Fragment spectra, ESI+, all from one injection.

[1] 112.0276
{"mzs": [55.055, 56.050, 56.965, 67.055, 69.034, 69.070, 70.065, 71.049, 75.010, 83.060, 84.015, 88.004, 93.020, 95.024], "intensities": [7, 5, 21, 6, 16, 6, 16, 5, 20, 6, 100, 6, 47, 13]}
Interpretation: Small ions: 95.024 C4H3N2O+. Formula: undetermined. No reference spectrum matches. Observed at 3.4 min.

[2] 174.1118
{"mzs": [84.015, 86.096, 112.028, 121.033, 128.107, 132.102, 150.014], "intensities": [7, 100, 54, 4, 32, 41, 9], "assignment": ["", "C5H12N+", "", "", "C7H14NO+", "C6H14NO2+", ""]}
Interpretation: Tentatively N-acetyl-l-leucine, CC(=O)NC(CC(C)C)C(=O)O or a related isomer (C8H15NO3, [M+H]+). (p = 0.59). Observed at 3.4 min.
Ranked candidates for C8H15NO3 [M+H]+: N-acetyl-l-leucine, CC(=O)NC(CC(C)C)C(=O)O 0.59; N-acetyl-d-norleucine, CCCCC(NC(C)=O)C(=O)O 0.04; none of these 0.37

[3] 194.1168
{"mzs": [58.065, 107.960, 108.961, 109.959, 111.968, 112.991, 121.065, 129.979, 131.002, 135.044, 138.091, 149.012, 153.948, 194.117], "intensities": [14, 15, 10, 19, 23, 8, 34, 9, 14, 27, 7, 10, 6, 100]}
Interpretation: Tentatively N-[2-(4-hydroxyphenyl)ethyl]propanamide, CCC(=O)NCCc1ccc(O)cc1 or a related isomer (C11H15NO2, [M+H]+). Observed at 3.4 min.

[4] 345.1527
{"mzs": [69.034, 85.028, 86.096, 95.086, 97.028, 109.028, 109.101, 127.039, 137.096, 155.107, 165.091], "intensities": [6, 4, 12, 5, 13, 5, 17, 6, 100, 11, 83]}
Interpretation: Mass differences fit C6H12O6 to 165.091. Small ions: 155.107 C9H15O2+, 137.096 C9H13O+, 127.039 C6H7O3+, 109.101 C8H13+, 97.028 C5H5O2+, 95.086 C7H11+, 86.096 C5H12N+, 69.034 C4H5O+. Formula: undetermined. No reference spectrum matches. Observed at 3.5 min.

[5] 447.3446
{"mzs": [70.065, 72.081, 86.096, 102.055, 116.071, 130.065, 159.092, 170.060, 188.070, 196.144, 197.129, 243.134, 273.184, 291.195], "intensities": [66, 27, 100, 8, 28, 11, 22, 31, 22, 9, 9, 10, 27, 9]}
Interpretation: Small ions: 159.092 C10H11N2+, 130.065 C9H8N+, 116.071 C5H10NO2+, 102.055 C4H8NO2+, 86.096 C5H12N+, 72.081 C4H10N+, 70.065 C4H8N+. Commonly read as 159.092 (tryptophan immonium), 86.096 (leucine or isoleucine immonium), 70.065 (proline immonium), though other structures fit. Formula: undetermined. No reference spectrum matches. Observed at 3.5 min.

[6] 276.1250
{"mzs": [67.054, 69.034, 81.070, 86.096, 93.070, 97.065, 107.086, 109.065, 109.101, 123.117, 126.022, 133.101, 151.112, 276.126], "intensities": [5, 5, 22, 4, 6, 5, 9, 6, 29, 33, 100, 11, 43, 18], "assignment": ["C5H7+", "C4H5O+", "C6H9+", "C5H12N+", "C7H9+", "C6H9O+", "C8H11+", "C7H9O+", "C8H13+", "C9H15+", "C2H8NO3S+", "C10H13+", "C10H15O+", "C12H22NO4S+ precursor"]}
Interpretation: A weak lead: FA 10:1;O amide of taurine, C12H23NO5S, [M+H-H2O]+. (p = 0.53). Observed at 3.5 min.

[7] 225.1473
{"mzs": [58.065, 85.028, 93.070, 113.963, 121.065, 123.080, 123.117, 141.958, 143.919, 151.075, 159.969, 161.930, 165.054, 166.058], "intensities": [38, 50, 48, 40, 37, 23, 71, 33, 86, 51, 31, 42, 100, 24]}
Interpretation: Tentative composition C13H21O3+. Observed at 3.5 min.

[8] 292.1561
{"mzs": [69.070, 81.070, 83.085, 93.070, 95.085, 107.085, 111.080, 121.101, 126.022, 149.132, 167.143, 292.157], "intensities": [6, 5, 9, 6, 4, 7, 4, 5, 100, 16, 14, 16], "assignment": ["C5H9+", "C6H9+", "C6H11+", "C7H9+", "C7H11+", "C8H11+", "C7H11O+", "C9H13+", "C2H8NO3S+", "C11H17+", "C11H19O+", "C13H26NO4S+ precursor"]}
Interpretation: A weak lead: FA 11:1 amide of taurine, C13H25NO4S, [M+H]+. (p = 0.77). Observed at 3.5 min.

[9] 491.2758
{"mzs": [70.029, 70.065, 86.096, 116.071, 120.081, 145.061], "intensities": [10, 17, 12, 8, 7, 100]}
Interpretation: Small ions: 145.061 C5H9N2O3+, 120.081 C8H10N+, 116.071 C5H10NO2+, 86.096 C5H12N+, 70.065 C4H8N+, 70.029 C3H4NO+. Commonly read as 70.065 (proline immonium), though other structures fit. Formula: undetermined. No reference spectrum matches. Observed at 3.5 min.

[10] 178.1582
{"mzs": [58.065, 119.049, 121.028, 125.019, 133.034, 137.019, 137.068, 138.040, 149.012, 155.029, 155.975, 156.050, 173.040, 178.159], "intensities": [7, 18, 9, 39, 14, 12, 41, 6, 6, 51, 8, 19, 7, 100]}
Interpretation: Tentative composition C12H20N+. This spectrum alone may not be enough to confirm it. Some main peaks are unassigned, so the spectrum may be mixed. Observed at 3.6 min.

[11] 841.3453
{"mzs": [70.065, 86.097, 150.092, 166.086, 204.065, 281.128, 299.139, 315.134, 325.117, 337.118, 339.134, 369.142, 464.217, 490.195], "intensities": [6, 8, 7, 53, 23, 6, 18, 40, 29, 100, 7, 5, 16, 42], "assignment": ["C4H8N+", "C5H12N+", "C9H12NO+", "C9H12NO2+", "C11H10NO3+", "C17H17N2O2+", "C17H19N2O3+", "C17H19N2O4+", "C18H17N2O4+", "C19H17N2O4+", "C19H19N2O4+", "", "C26H30N3O5+", "C27H28N3O6+"]}
Interpretation: Tentative composition C41H53N4O15+. This spectrum alone may not be enough to confirm it. (p = 0.50). Observed at 3.6 min.
Ranked candidates for C41H52N4O15 [M+H]+: COC(=O)C1C(=O)c2c([nH]c(Cc3[nH]c(C=O)c(C)c3CCOC3OC(CO)C(O)C(O)C3O)c2C)C1c1[nH]c(CC2NC(=O)C(C(O)CO)=C2C)c(C)c1CCC(=O)O 0.24; none of these 0.76

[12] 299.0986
{"mzs": [84.081, 86.096, 95.086, 116.071, 123.053, 151.048, 152.032, 165.102, 169.058, 252.170, 253.173, 253.196, 282.074, 299.100], "intensities": [44, 5, 4, 5, 15, 23, 29, 10, 52, 43, 8, 3, 29, 100], "assignment": ["C5H10N+", "C5H12N+", "C7H11+", "C5H10NO2+", "C4H8N2NaO+", "C5H8N2NaO2+", "C5H7NNaO3+", "C9H13N2O+", "C5H10N2NaO3+", "", "", "", "C14H13NNaO4+", "C14H16N2NaO4+ precursor"]}
Interpretation: Tentative composition C14H16N2NaO4+. (p = 0.52). Observed at 3.6 min.

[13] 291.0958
{"mzs": [126.022, 130.065, 146.060, 149.012, 159.092, 170.060, 177.007, 184.076, 185.071, 187.086, 188.070, 201.102, 227.081, 245.092], "intensities": [16, 81, 8, 7, 67, 18, 15, 24, 28, 9, 62, 30, 100, 79], "assignment": ["", "C9H8N+", "C9H8NO+", "", "C10H11N2+", "C11H8NO+", "", "C12H10NO+", "C11H9N2O+", "C11H11N2O+", "C11H10NO2+", "C12H13N2O+", "C13H11N2O2+", "C13H13N2O3+"]}
Interpretation: Tentatively Malonyltryptophan, O=C(O)CC(=O)NC(Cc1c[nH]c2ccccc12)C(=O)O (C14H14N2O5, [M+H]+). (p = 0.67). Observed at 3.6 min.
Ranked candidates for C14H14N2O5 [M+H]+: Malonyltryptophan, O=C(O)CC(=O)NC(Cc1c[nH]c2ccccc12)C(=O)O 0.67; none of these 0.33

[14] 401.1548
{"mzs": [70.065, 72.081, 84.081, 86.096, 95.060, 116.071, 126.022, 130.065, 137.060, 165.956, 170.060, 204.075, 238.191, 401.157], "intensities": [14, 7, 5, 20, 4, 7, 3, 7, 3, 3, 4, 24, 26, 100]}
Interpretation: Small ions: 137.060 C8H9O2+, 130.065 C9H8N+, 116.071 C5H10NO2+, 95.060 C5H7N2+, 86.096 C5H12N+, 84.081 C5H10N+, 72.081 C4H10N+, 70.065 C4H8N+. Commonly read as 130.065 (indole methylene), 86.096 (leucine or isoleucine immonium), 84.081 (lysine or pipecolate immonium), though other structures fit. Formula: undetermined. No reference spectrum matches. Observed at 3.6 min.

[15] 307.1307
{"mzs": [55.055, 83.086, 97.101, 114.128, 124.076, 125.096, 126.022, 138.091, 152.071, 154.123, 164.070, 182.081, 182.118, 183.043], "intensities": [15, 10, 24, 11, 14, 35, 66, 30, 11, 92, 100, 20, 43, 98], "assignment": ["C4H7+", "C6H11+", "C7H13+", "C7H16N+", "C7H10NO+", "C8H13O+", "C2H8NO3S+", "C8H12NO+", "C8H10NO2+", "C9H16NO+", "C9H10NO2+", "C9H12NO3+", "C10H16NO2+", "C4H11N2O4S+"]}
Interpretation: Ion C12H23N2O5S+, likely [M+H]+ of C12H22N2O5S; structure open. (p = 0.81). Observed at 3.6 min.
Ranked candidates for C12H22N2O5S [M+H]+: CCCC=CCCC(=O)NCC(=O)NCCS(=O)(=O)O (in silico) 0.04; C=C(CCCC)CC(=O)NCC(=O)NCCS(=O)(=O)O (in silico) 0.04; CCC=CCCCC(=O)NCC(=O)NCCS(=O)(=O)O (in silico) 0.03; none of these 0.89

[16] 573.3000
{"mzs": [70.065, 86.096, 116.071, 120.081, 126.055, 195.113, 215.139, 217.097, 234.124, 300.134, 312.191, 359.172], "intensities": [36, 9, 7, 18, 7, 7, 93, 6, 17, 8, 100, 7], "assignment": ["C4H8N+", "C5H12N+", "C5H10NO2+", "C8H10N+", "C6H8NO2+", "C10H15N2O2+", "C10H19N2O3+", "C12H13N2O2+", "C12H16N3O2+", "C16H18N3O3+", "C15H26N3O4+", "C18H23N4O4+"]}
Interpretation: Ion C28H41N6O7+, likely [M+H]+ of C28H40N6O7; structure open. This scan alone may not settle the call. (p = 0.71). Observed at 3.6 min.
Ranked candidates for C28H40N6O7 [M+H]+: CCC(C)C(NC(=O)C(NC(=O)C(Cc1c[nH]c2ccccc12)NC(=O)C1CCCN1C(=O)CN)C(C)O)C(=O)O (in silico) 0.08; CCC(C)C(NC(=O)C(Cc1c[nH]c2ccccc12)NC(=O)C(NC(=O)CNC(=O)C1CCCN1)C(C)O)C(=O)O 0.06; none of these 0.86

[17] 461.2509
{"mzs": [81.070, 95.085, 126.022, 133.101, 157.101, 159.117, 187.148, 197.132, 208.064, 227.143, 253.158, 253.195, 317.226, 335.237], "intensities": [32, 45, 100, 30, 56, 42, 29, 30, 39, 46, 29, 43, 44, 57], "assignment": ["C6H9+", "C7H11+", "", "C10H13+", "C12H13+", "C12H15+", "C14H19+", "C15H17+", "", "C16H19O+", "C18H21O+", "C19H25+", "C24H29+", "C24H31O+"]}
Interpretation: Tentative composition C26H37O7+. This ion alone may not settle the call. (p = 0.71). Observed at 3.7 min.

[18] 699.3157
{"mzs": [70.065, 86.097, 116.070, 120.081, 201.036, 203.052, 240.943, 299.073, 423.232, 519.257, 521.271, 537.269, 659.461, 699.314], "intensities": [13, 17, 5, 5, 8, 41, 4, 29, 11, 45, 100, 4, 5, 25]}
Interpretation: Mass differences fit C6H12O6 to 519.257. Small ions: 116.070 C5H10NO2+, 86.097 C5H12N+, 70.065 C4H8N+. Commonly read as 86.097 (leucine or isoleucine immonium), though other structures fit. Formula: undetermined. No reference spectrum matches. Observed at 3.7 min.

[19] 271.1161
{"mzs": [57.034, 138.067, 154.062, 169.086, 197.081], "intensities": [7, 10, 16, 100, 44], "assignment": ["C3H5O+", "C8H10O2+•", "C8H10O3+•", "C9H13O3+", "C10H13O4+"]}
Interpretation: Tentatively [2-(3,4,5-trimethoxyphenyl)-1,3-dioxolan-4-yl]methanol, COc1cc(C2OCC(CO)O2)cc(OC)c1OC (C13H18O6, [M+H]+). (p = 0.56). Observed at 3.7 min.
Ranked candidates for C13H18O6 [M+H]+: [2-(3,4,5-trimethoxyphenyl)-1,3-dioxolan-4-yl]methanol, COc1cc(C2OCC(CO)O2)cc(OC)c1OC 0.56; none of these 0.44

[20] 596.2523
{"mzs": [70.065, 126.022, 159.117, 199.148, 208.064, 209.132, 211.148, 213.164, 227.143, 227.178, 229.158, 319.242, 337.252, 462.267], "intensities": [21, 100, 19, 18, 28, 39, 10, 17, 42, 15, 9, 55, 64, 35], "assignment": ["C4H8N+", "C2H8NO3S+", "C12H15+", "C15H19+", "C7H14NO4S+", "C16H17+", "C16H19+", "C16H21+", "C16H19O+", "C17H23+", "C16H21O+", "C24H31+", "C24H33O+", ""]}
Interpretation: Tentatively 3-Sulfocholyltaurine, CC(CCC(=O)NCCS(=O)(=O)O)C1CCC2C3C(O)CC4CC(OS(=O)(=O)O)CCC4(C)C3CC(O)C12C or a related isomer (C26H45NO10S2, [M+H]+). (p = 0.51). Observed at 3.7 min.
Ranked candidates for C26H45NO10S2 [M+H]+: CC(CCC(=O)NCCS(=O)(=O)O)C1CCC2C3C(OS(=O)(=O)O)CC4CC(O)CCC4(C)C3CC(O)C12C 0.10; 3-Sulfocholyltaurine, CC(CCC(=O)NCCS(=O)(=O)O)C1CCC2C3C(O)CC4CC(OS(=O)(=O)O)CCC4(C)C3CC(O)C12C 0.07; none of these 0.83

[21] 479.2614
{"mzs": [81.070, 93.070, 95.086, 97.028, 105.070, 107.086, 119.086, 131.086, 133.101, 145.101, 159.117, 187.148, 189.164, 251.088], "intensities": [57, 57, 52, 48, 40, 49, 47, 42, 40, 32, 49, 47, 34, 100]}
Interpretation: Small ions: 159.117 C12H15+, 145.101 C11H13+, 133.101 C10H13+, 131.086 C10H11+, 119.086 C9H11+, 107.086 C8H11+, 105.070 C8H9+, 97.028 C5H5O2+, 95.086 C7H11+, 93.070 C7H9+, 81.070 C6H9+. Formula: undetermined. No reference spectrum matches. Observed at 3.7 min.

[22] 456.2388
{"mzs": [86.096, 88.039, 122.027, 133.101, 146.027, 147.117, 149.132, 193.122, 253.195, 271.205, 299.200, 374.216, 420.219, 438.230], "intensities": [19, 72, 21, 22, 87, 21, 18, 26, 74, 60, 65, 21, 60, 100], "assignment": ["C5H12N+", "C3H6NO2+", "C3H8NO2S+", "C10H13+", "C5H8NO2S+", "C11H15+", "C11H17+", "C12H17O2+", "C19H25+", "C19H27O+", "C20H27O2+", "C22H32NO2S+", "C23H34NO4S+", "C23H36NO5S+"]}
Interpretation: Ion C23H38NO6S+, likely [M+H]+ of C23H37NO6S; structure open. (p = 0.79). Observed at 3.7 min.

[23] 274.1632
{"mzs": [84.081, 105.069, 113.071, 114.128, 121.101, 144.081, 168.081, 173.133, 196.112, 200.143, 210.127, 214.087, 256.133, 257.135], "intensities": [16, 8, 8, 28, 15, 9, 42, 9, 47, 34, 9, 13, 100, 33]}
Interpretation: Tentative composition C13H24NO5+. This scan alone may not settle the call. Observed at 3.7 min.

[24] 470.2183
{"mzs": [70.065, 86.097, 126.022, 146.027, 156.077, 164.038, 239.180, 285.185, 303.194, 317.158, 360.199, 368.241, 384.237, 406.204], "intensities": [17, 20, 27, 100, 8, 17, 8, 48, 33, 17, 8, 23, 18, 36], "assignment": ["C4H8N+", "C5H12N+", "C2H8NO3S+", "C5H8NO2S+", "", "C5H10NO3S+", "C18H23+", "C19H25O2+", "", "C19H25O2S+", "C21H30NO2S+", "", "C20H34NO6+", "C22H32NO4S+"]}
Interpretation: Tentative composition C23H36NO7S+. (p = 0.52). Observed at 3.8 min.

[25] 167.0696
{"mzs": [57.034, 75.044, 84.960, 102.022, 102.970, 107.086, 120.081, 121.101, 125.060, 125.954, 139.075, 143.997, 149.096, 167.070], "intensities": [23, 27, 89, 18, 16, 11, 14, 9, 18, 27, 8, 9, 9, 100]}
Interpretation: Mass differences fit C2H2O to 125.060. Small ions: 125.060 C7H9O2+, 107.086 C8H11+, 75.044 C3H7O2+, 57.034 C3H5O+. Formula: undetermined. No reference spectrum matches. Observed at 3.8 min.

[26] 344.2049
{"mzs": [69.034, 86.096, 111.044, 126.022, 129.055, 135.080, 147.065, 148.004, 158.096, 165.076, 171.149, 177.127, 201.127, 219.137], "intensities": [35, 15, 14, 18, 40, 100, 24, 18, 22, 27, 10, 16, 13, 19], "assignment": ["C4H5O+", "C5H12N+", "C6H7O2+", "", "C6H9O3+", "C9H11O+", "C6H11O4+", "", "C11H12N+", "C6H13O5+", "", "C12H17O+", "C14H17O+", "C14H19O2+"]}
Interpretation: Tentative composition C17H30NO6+. (p = 0.54). Observed at 3.8 min.

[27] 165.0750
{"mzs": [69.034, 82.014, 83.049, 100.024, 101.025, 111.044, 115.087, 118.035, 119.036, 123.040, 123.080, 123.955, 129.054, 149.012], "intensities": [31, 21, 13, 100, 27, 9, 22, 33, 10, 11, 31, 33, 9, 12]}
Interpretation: Ion C6H13O5+, likely [M+H]+ of C6H12O5; structure open. Some main peaks are unassigned, so the spectrum may be mixed. Observed at 3.8 min.

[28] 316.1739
{"mzs": [86.096, 95.086, 116.071, 133.101, 145.101, 146.104, 157.134, 195.117, 209.133, 251.179, 252.182, 269.190], "intensities": [8, 4, 4, 4, 100, 20, 7, 9, 4, 21, 7, 9], "assignment": ["", "C7H11+", "", "C10H13+", "C11H13+", "", "", "", "", "", "", ""]}
Interpretation: Tentative composition C15H26NO6+. (p = 0.78). Observed at 3.8 min.

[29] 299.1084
{"mzs": [69.034, 83.049, 107.085, 111.044, 116.071, 127.036, 129.055, 135.080, 147.065, 195.063, 213.073, 253.194, 281.191, 299.110], "intensities": [19, 7, 13, 7, 9, 10, 9, 22, 5, 47, 74, 7, 5, 100], "assignment": ["C4H5O+", "C5H7O+", "C8H11+", "C6H7O2+", "", "C4H8NaO3+", "C6H9O3+", "C9H11O+", "C6H11O4+", "C8H12NaO4+", "C8H14NaO5+", "", "", "C12H20NaO7+ precursor"]}
Interpretation: Tentatively 3R-[3R-(3R-Hydroxybutyryloxy)-butyryloxy)buteric acid, CC(O)CC(=O)OC(C)CC(=O)OC(C)CC(=O)O (C12H20O7, [M+Na]+). (p = 0.69). Observed at 3.8 min.
Ranked candidates for C12H20O7 [M+Na]+: 3R-[3R-(3R-Hydroxybutyryloxy)-butyryloxy)buteric acid, CC(O)CC(=O)OC(C)CC(=O)OC(C)CC(=O)O 0.69; none of these 0.31

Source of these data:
Organism or sample type: Nasua nasua
MS platform: Q Exactive
Sample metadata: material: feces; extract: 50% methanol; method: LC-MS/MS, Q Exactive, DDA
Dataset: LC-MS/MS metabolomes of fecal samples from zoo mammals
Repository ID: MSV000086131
